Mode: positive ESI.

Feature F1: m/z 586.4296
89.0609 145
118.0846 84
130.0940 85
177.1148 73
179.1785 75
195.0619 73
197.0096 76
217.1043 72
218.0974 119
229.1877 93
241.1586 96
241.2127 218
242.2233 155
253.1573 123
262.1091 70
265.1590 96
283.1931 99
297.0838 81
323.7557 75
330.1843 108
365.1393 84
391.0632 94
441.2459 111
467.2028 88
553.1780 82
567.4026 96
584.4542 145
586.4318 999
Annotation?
Ion formula probably C32H60NO8+. This spectrum alone may not be enough to confirm it. RT = 6.6 min

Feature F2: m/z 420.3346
83.0747 76
89.0663 96
105.0384 84
163.0808 133
163.8343 98
183.0282 76
198.9996 83
206.1026 79 C8H16NO5+
226.2089 110
238.1637 179 C10H24NO5+
252.2285 147
255.1254 113
260.1380 106
270.2469 795
272.2305 86
291.2211 84
303.1964 83
314.1820 71
314.2687 999 C18H36NO3+
315.2734 162
316.2713 96
358.2920 371 C20H40NO4+
360.2892 83
383.2772 71
402.2960 122
402.3210 187 C22H44NO5+
403.3113 108
420.3314 230 precursor
Which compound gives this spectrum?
Ion formula probably C22H46NO6+. A better scan would help confirm this. RT = 5.3 min.
Ranked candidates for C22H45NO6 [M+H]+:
  CCCCCCCCCCCC(=O)NCCOCCOCCOCCOCCO: 0.38
  not listed: 0.62

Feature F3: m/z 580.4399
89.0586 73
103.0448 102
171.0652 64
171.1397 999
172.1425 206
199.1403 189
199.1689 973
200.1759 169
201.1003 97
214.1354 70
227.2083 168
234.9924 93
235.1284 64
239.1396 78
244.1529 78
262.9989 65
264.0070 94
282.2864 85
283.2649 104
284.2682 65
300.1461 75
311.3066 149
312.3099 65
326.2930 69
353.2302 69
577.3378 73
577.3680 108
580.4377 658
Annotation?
By mass alone: 171.1397 C10H19O2+, 89.0586 C4H9O2+. RT = 7.9 min

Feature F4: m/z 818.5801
133.0860 69 C6H13O3+
166.0964 22
175.0929 20
177.1080 43
216.1307 24
227.2042 20
255.2300 999 C16H31O2+
256.2367 266
319.1918 21
757.4198 21
757.4598 64
757.5249 123 C38H77O14+
758.5372 85
759.5119 26
770.3795 22
801.5463 23
818.5787 356 precursor
What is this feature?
[M+NH4]+ of C40H80O15; probably CCCCCCCCCCCCCC(=O)OCCOCCOCCOCCOCCOCCOCCOCCOCCOCCOCCOCCOCCO or a near isomer. RT = 6.9 min.
Ranked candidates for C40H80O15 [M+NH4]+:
  CCCCCCCCCCCCCC(=O)OCCOCCOCCOCCOCCOCCOCCOCCOCCOCCOCCOCCOCCO: 0.74
  not listed: 0.26

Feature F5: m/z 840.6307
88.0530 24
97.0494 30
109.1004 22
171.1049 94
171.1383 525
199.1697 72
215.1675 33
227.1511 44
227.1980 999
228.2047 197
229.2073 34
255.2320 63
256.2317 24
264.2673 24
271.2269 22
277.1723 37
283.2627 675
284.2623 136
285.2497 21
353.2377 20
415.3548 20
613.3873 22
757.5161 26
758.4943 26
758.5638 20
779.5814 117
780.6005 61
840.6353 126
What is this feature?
C44H90NO13+; most likely C44H86O13 as [M+NH4]+. No structure assigned. RT = 9.0 min

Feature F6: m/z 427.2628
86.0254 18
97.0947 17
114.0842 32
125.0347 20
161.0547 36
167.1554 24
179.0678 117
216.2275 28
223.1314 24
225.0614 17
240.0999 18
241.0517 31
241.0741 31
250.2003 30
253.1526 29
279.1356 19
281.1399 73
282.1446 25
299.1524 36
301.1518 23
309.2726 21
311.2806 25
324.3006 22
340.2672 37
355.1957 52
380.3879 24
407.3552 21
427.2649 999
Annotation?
By mass alone: 167.1554 C10H19N2+, 86.0254 C3H4NO2+. RT = 6.9 min

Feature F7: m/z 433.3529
81.0712 28
89.0606 31
133.0848 31
137.1249 20
163.0764 35
166.0579 21
166.0859 67
195.1222 33
213.0817 32
226.2042 40
227.2177 27
255.2244 27
267.2553 23
282.2993 29
283.1697 31
283.2620 999 C18H35O2+
284.2177 30
284.2661 268
285.2353 31
285.2748 31
392.2321 20
395.3202 33
415.3220 21
417.3297 29
431.1781 22
433.3578 135 precursor
What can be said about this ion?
[M+H]+ of C24H48O6; probably 2-[2-[2-(2-hydroxyethoxy)ethoxy]ethoxy]ethyl hexadecanoate, CCCCCCCCCCCCCCCC(=O)OCCOCCOCCOCCO or a near isomer. RT = 7.7 min.
Ranked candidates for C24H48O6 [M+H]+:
  2-[2-[2-(2-hydroxyethoxy)ethoxy]ethoxy]ethyl hexadecanoate, CCCCCCCCCCCCCCCC(=O)OCCOCCOCCOCCO: 0.77
  not listed: 0.23

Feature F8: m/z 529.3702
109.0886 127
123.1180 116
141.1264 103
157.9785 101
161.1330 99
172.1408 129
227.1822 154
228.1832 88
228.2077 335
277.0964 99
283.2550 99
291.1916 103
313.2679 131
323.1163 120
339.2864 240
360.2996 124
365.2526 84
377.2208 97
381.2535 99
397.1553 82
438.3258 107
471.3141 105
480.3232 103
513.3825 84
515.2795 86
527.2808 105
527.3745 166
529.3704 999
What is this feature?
By mass alone: 161.1330 C12H17+, 123.1180 C9H15+. RT = 7.3 min

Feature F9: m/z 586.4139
89.0392 37
133.0568 38
133.0878 101
149.0326 32
171.1371 81 C10H19O2+
177.0783 32
177.1131 30
199.0929 41
199.1678 999 C12H23O2+
200.1542 61
200.1776 175
207.1350 38
215.1382 33
277.0911 54 C11H17O8+
321.1116 31
330.3012 31
331.2337 42
379.0782 34
553.3291 39
569.3036 46
569.3428 58
569.3859 187 C28H57O11+
570.3695 42
570.4008 63
573.3696 31
583.3147 45
583.3914 47
586.4112 675 precursor
Which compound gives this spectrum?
[M+NH4]+ of C28H56O11; best candidate, uncertain: CCCCCCCCCC(=O)OCCOCCOCCOCCOCCOCCOCCOCCOCCO. A better scan would help confirm this. RT = 5.7 min.
Ranked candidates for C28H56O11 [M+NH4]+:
  CCCCCCCCCC(=O)OCCOCCOCCOCCOCCOCCOCCOCCOCCO: 0.64
  not listed: 0.36

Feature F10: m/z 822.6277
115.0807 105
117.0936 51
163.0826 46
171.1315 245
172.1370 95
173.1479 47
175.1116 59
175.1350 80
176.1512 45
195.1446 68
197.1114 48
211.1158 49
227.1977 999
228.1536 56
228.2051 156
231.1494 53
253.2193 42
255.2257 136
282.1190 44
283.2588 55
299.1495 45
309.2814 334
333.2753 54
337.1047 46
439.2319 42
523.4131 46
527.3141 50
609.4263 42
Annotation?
Ion formula probably C44H88NO12+. Another ion of the same compound would help confirm this. Some main peaks are unassigned, so the spectrum may be mixed. RT = 9.1 min

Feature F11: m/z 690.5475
109.1009 20
171.1328 26
198.1870 99 C12H24NO+
199.1645 30
207.1972 22
226.1693 83
226.2162 999 C14H28NO+
227.1488 25
227.2043 168
227.2140 181
228.2066 91
254.2480 68 C16H32NO+
282.2775 35
326.2156 33
330.2799 22
358.2936 34
508.3531 24
508.3785 25
509.3612 26
687.4464 36
688.4576 21
688.5056 26
690.5526 483 precursor
What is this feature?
A weak lead: HexCer 32:0;O3, C38H75NO9, [M+H]+. RT = 8.5 min

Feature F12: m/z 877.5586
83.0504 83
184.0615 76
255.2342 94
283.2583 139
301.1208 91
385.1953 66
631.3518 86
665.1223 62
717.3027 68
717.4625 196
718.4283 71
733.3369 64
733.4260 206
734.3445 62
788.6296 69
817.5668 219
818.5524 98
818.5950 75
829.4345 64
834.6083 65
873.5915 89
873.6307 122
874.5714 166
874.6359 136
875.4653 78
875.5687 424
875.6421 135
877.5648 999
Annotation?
Ion formula probably C44H86KO14+. Another ion of the same compound would help confirm this. RT = 8.5 min

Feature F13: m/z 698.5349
133.0857 98 C6H13O3+
153.0484 68
171.1460 76
172.1517 64
227.1882 96
283.2789 96
291.2034 88
295.1535 64 C16H23O5+
297.0279 70
299.2434 64
309.0459 108
311.2947 999 C20H39O2+
312.2930 421 C19H38NO2+
338.2365 73 C19H32NO4+
353.2249 107
371.2272 96 C16H35O9+
408.2023 80
444.3641 68
455.0814 79
481.4048 110
523.4755 80 C33H63O4+
557.3652 82
568.2972 82
637.4773 294
638.5209 217 C34H72NO9+
653.4666 79
695.6569 68
696.6091 107
Which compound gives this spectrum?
Ion formula probably C36H76NO11+. A better scan would help confirm this. RT = 8.1 min

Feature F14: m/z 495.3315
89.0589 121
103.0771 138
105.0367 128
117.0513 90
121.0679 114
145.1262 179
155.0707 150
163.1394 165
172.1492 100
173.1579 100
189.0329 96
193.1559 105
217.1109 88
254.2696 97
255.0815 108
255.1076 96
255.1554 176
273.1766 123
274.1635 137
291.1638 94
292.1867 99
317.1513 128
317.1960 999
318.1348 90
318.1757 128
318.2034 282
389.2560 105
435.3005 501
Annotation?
By mass alone: 103.0771 C5H11O2+, 89.0589 C4H9O2+. RT = 6.0 min

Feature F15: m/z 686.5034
133.0943 21
177.1178 115
207.0594 28
218.1264 24
221.1405 39
227.2015 106 C14H27O2+
255.2304 999 C16H31O2+
256.2346 180
257.2462 22
260.0832 26
283.1697 25
313.2266 31
397.2143 25
397.2590 24
457.1767 28
475.3908 22
492.2977 27
502.1712 26
538.4066 23
625.3152 25
625.4474 183 C32H65O11+
626.3653 46
626.4041 38
626.4611 71
627.4678 52 C32H67O11+
669.4648 34
683.3790 26
684.4606 41
What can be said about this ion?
Ion formula probably C34H72NO12+. Another ion of the same compound would help confirm this. RT = 6.9 min

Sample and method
Organism: Homo sapiens
Instrument: maXis
Study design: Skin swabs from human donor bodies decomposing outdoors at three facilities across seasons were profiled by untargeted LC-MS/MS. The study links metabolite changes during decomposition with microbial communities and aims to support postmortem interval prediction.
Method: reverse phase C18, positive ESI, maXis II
Treatment: decomposition of donor body outdoors
Material: skin swab
Clinical group: deceased
Extract: 80% methanol
Data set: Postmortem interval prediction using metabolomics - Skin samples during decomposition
